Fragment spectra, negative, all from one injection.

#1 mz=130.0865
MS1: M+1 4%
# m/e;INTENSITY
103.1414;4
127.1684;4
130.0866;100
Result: The ion is C6H12NO2-. Possibly formed in the source. Retention 2.7 min. CE 57.

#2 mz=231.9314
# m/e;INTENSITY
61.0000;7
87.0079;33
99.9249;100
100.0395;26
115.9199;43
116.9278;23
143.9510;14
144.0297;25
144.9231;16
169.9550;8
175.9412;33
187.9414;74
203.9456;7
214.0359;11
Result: Reads as inorganic or metal-containing ion. Retention 2.7 min. CE 57.

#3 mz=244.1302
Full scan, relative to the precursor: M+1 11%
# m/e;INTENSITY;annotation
115.0869;34;C5H11N2O-
127.0508;15;C5H7N2O2-
129.1027;5;C6H13N2O-
145.0613;4;C5H9N2O3- (loss of C5H9NO)
155.1180;3;C8H15N2O- (loss of C2H3NO3)
182.1293;29;C9H16N3O- (loss of CH2O3)
200.1409;4;C9H18N3O2- (loss of CO2)
226.1192;26;C10H16N3O3- (loss of H2O)
244.1301;100;C10H18N3O4- precursor
Result: [M-H]- of C10H19N3O4; a weak lead is H-Val-Gln-OH, CC(C)C(N)C(=O)NC(CCC(N)=O)C(=O)O or something close to it. Likely class: Carboxylic acids and derivatives. Retention 2.7 min. CE 57.
Structure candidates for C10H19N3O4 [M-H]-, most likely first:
H-Val-Gln-OH, CC(C)C(N)C(=O)NC(CCC(N)=O)C(=O)O 0.68
other 0.32

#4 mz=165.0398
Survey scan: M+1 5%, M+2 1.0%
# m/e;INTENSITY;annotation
59.0129;10;C2H3O2- acetate or sugar cross-ring ion
71.0128;6;C3H3O2- (loss of C2H6O4)
72.9921;6;C2HO3- (loss of C3H8O3)
75.0079;100;C2H3O3- (loss of C3H6O3)
85.0287;4;
87.0078;4;
129.0188;10;C5H5O4- (loss of 2 H2O)
147.0292;8;C5H7O5- (loss of H2O)
165.0400;61;C5H9O6- precursor
Result: Likely Xylonic acid, O=C(O)C(O)C(O)C(O)CO (C5H10O6, [M-H]-). Likely class: Organooxygen compounds. Retention 2.7 min. CE 57.
Structure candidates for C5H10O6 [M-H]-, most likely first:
Xylonic acid, O=C(O)C(O)C(O)C(O)CO 0.78
other 0.22

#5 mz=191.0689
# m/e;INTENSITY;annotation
57.0337;6;C3H5O-
85.0286;25;C4H5O2-
87.0079;45;C3H3O3-
111.0079;100;C5H3O3- (loss of CH8N2O2)
129.0186;6;C5H5O4- (loss of CH6N2O)
173.0087;3;
Result: Tentative composition C6H11N2O5-. A better scan would help confirm this. The spectrum may be mixed. Retention 2.8 min. CE 57.

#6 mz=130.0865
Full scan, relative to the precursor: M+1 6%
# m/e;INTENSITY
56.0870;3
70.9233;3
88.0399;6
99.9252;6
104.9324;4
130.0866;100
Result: Tentative composition C6H12NO2-. Retention 2.8 min. CE 57.

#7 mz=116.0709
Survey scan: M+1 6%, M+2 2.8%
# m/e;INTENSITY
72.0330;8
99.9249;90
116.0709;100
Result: The ion is C5H10NO2-. A better scan would help confirm this. Retention 2.8 min. CE 57.

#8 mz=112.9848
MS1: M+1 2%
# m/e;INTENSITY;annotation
68.9948;100;CF3- (loss of CO2)
112.9846;3;C2F3O2- precursor
Result: Tentatively Trifluoroacetic acid, O=C(O)C(F)(F)F (C2HF3O2, [M-H]-). Retention 2.8 min. CE 57.
Structure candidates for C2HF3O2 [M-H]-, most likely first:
Trifluoroacetic acid, O=C(O)C(F)(F)F 0.60
other 0.40

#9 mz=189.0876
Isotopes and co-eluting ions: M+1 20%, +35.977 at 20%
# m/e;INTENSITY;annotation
74.0236;12;C2H4NO2-
93.0144;4;
97.0396;5;C4H5N2O- (loss of C3H8O3)
100.9250;5;
101.0712;26;C4H9N2O- (loss of C3H4O3)
127.0504;10;C5H7N2O2- (loss of C2H6O2)
145.0612;100;C5H9N2O3- (loss of C2H4O)
189.0874;19;C7H13N2O4- precursor
Result: [M-H]- of C7H14N2O4; a weak lead is alanyl-threonine, CC(N)C(=O)NC(C(=O)O)C(C)O or something close to it. Likely class: Carboxylic acids and derivatives. Retention 2.8 min. CE 57.
Structure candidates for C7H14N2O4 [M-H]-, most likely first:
alanyl-threonine, CC(N)C(=O)NC(C(=O)O)C(C)O 0.68
other 0.32

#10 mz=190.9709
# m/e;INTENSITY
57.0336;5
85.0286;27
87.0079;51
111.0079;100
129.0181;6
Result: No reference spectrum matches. No confident formula. The spectrum may be mixed. Retention 2.8 min. CE 57.

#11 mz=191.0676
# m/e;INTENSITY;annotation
57.0337;5;C3H5O-
85.0286;22;C4H5O2-
87.0079;42;C3H3O3-
111.0079;100;C5H3O3- (loss of CH8N2O2)
129.0185;7;C5H5O4- (loss of CH6N2O)
Result: Tentative composition C6H11N2O5-. The spectrum may be mixed. Retention 2.8 min. CE 57.

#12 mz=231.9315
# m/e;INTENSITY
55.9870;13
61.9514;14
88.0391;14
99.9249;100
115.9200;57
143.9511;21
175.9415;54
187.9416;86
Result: Reads as inorganic or metal-containing ion. Retention 2.8 min. CE 57.

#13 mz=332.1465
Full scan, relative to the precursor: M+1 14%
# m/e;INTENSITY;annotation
104.0345;37;C3H6NO3-
115.0871;26;C5H11N2O-
128.0342;50;C5H6NO3-
227.1033;27;C10H15N2O4-
270.1462;63;C12H20N3O4- (loss of CH2O3)
314.1358;49;C13H20N3O6- (loss of H2O)
332.1466;100;C13H22N3O7- precursor
Result: [M-H]- of C13H23N3O7; a weak lead is Val-Glu-Ser, CC(C)C(N)C(=O)NC(CCC(=O)O)C(=O)NC(CO)C(=O)O or something close to it. Retention 2.9 min. CE 57.
Structure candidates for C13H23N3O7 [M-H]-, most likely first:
Val-Glu-Ser, CC(C)C(N)C(=O)NC(CCC(=O)O)C(=O)NC(CO)C(=O)O 0.70
other 0.30

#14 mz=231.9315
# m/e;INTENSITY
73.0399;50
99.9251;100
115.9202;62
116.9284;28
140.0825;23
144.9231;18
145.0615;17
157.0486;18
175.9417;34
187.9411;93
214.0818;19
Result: Reads as inorganic or metal-containing ion. Retention 2.9 min. CE 57.

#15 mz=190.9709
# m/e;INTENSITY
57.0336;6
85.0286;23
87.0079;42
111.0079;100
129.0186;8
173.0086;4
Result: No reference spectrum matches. No confident formula. The spectrum may be mixed. Retention 2.9 min. CE 57.

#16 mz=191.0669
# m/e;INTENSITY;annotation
57.0336;6;C3H5O-
74.0237;3;
85.0286;27;C4H5O2-
87.0079;46;C3H3O3-
97.0399;3;
111.0079;100;C5H3O3- (loss of CH8N2O2)
129.0182;6;C5H5O4- (loss of CH6N2O)
131.0454;13;C4H7N2O3- (loss of C2H4O2)
161.0561;9;C5H9N2O4- (loss of CH2O)
191.0671;9;C6H11N2O5- precursor
Result: Tentative composition C6H11N2O5-. The spectrum may be mixed. Retention 2.9 min. CE 57.

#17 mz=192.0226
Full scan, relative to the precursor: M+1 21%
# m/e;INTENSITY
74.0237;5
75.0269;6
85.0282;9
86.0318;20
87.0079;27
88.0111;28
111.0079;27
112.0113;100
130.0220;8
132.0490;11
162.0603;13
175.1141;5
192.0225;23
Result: The ion is C6H7O7-. What was isolated is the M+1 isotope of that ion. Retention 3.0 min. CE 57.

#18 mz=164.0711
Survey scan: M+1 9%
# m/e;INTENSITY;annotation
72.0079;21;C2H2NO2- (loss of C7H8)
108.1328;6;
147.0445;100;C9H7O2- (loss of NH3)
164.0712;66;C9H10NO2- precursor
Result: Tentatively Phenylalanine, NC(Cc1ccccc1)C(=O)O (C9H11NO2, [M-H]-). Likely class: Carboxylic acids and derivatives. Retention 3.0 min. CE 57.
Structure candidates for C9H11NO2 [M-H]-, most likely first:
Phenylalanine, NC(Cc1ccccc1)C(=O)O 0.53
other 0.47

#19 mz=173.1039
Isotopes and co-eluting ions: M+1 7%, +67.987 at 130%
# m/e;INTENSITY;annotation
85.0284;4;C4H5O2- (loss of C2H8N4)
111.0079;35;
131.0818;100;C5H11N2O2- (loss of CH2N2)
156.0772;5;C6H10N3O2- (loss of NH3)
173.1036;10;C6H13N4O2- precursor
Result: Tentatively Arginine, NC(N)=NCCCC(N)C(=O)O (C6H14N4O2, [M-H]-). Likely class: Carboxylic acids and derivatives. Retention 3.0 min. CE 57.
Structure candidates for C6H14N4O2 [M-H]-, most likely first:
Arginine, NC(N)=NCCCC(N)C(=O)O 0.66
other 0.34

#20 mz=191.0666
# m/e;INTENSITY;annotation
57.0336;7;C3H5O-
85.0286;28;C4H5O2-
87.0079;48;C3H3O3-
111.0079;100;C5H3O3- (loss of CH8N2O2)
129.0186;7;C5H5O4- (loss of CH6N2O)
Result: Tentative composition C6H11N2O5-. The spectrum may be mixed. Retention 3.0 min. CE 57.

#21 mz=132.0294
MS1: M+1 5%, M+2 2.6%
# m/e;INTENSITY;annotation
53.0741;18;
69.9836;17;
83.9992;21;
88.0393;100;C3H6NO2- (loss of CO2)
97.0859;23;
132.0294;40;C4H6NO4- precursor
Result: Tentative composition C4H6NO4-. Possibly formed in the source. Retention 3.0 min. CE 57.

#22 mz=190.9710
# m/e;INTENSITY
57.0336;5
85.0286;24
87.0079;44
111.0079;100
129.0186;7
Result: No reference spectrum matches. No confident formula. The spectrum may be mixed. Retention 3.0 min. CE 57.

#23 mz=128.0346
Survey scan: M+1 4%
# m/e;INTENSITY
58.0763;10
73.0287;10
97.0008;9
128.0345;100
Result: Tentative composition C5H6NO3-. Retention 3.1 min. CE 57.

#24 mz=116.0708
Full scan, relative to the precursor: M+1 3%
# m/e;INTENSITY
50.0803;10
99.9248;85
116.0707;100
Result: Tentative composition C5H10NO2-. A better scan would help confirm this. Retention 3.1 min. CE 57.

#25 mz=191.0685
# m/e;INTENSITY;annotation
57.0336;5;C3H5O-
85.0286;25;C4H5O2-
87.0079;44;C3H3O3-
111.0079;100;C5H3O3- (loss of CH8N2O2)
129.0184;7;C5H5O4- (loss of CH6N2O)
173.0083;3;
Result: Tentative composition C6H11N2O5-. The spectrum may be mixed. Retention 3.1 min. CE 57.

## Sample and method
Acquired on: Thermo Q Exactive HF hybrid Orbitrap
Sample metadata: run type: medium control; medium: Brain Heart Infusion; material: bacterial growth medium; dose: 20 µM; chromatography: HILIC; ACQUITY UPLC BEH Amide (150 x 2.1mm,1.7um); factor: Ethambutol
Project: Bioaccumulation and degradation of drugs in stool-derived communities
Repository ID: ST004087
